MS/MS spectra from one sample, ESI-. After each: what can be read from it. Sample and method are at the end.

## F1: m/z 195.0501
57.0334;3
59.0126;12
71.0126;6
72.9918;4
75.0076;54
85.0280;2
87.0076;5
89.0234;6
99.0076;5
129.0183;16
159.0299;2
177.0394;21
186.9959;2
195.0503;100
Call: Tentative composition C6H11O7-. The call may need more than this one scan. tR 10.5 min.

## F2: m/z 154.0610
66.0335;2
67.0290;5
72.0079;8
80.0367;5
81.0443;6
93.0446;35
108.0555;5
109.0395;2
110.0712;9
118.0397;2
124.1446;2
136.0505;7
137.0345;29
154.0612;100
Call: Mass differences fit NH3 to 137.0345, H2O to 136.0505, CO2 to 110.0712, CH2O2 to 108.0555. tR 10.8 min.

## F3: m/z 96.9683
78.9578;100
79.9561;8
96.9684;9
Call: Reads as inorganic or metal-containing ion. tR 15.5 min.

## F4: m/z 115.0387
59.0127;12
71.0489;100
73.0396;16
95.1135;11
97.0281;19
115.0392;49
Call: Mass differences fit H2O to 97.0281, CO2 to 71.0489. tR 0.1 min.

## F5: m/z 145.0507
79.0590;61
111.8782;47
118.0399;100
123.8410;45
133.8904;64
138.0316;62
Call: Tentative composition C6H9O4-. Much of the strong signal is not assigned to this ion. tR 1.8 min.

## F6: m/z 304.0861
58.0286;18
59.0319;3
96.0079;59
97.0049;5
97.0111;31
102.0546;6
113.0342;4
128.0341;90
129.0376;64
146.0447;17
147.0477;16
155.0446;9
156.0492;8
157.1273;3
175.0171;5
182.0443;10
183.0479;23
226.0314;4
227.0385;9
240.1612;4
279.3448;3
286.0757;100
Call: Composition C11H15N2O8-; not identified further. What was isolated is the M+1 isotope of that ion. tR 13.9 min.

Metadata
Species: Mus musculus
MS platform: Thermo Q Exactive HF hybrid Orbitrap
Strain: C57BL/6J
Health: normal control
Time: postnatal day 10
Extract: 80% methanol
Material: Retina
Method: HILIC; SeQuant ZIC-pHILIC (150 x 2.1mm, 5um)
Treatment: vehicle (PBS)
Study: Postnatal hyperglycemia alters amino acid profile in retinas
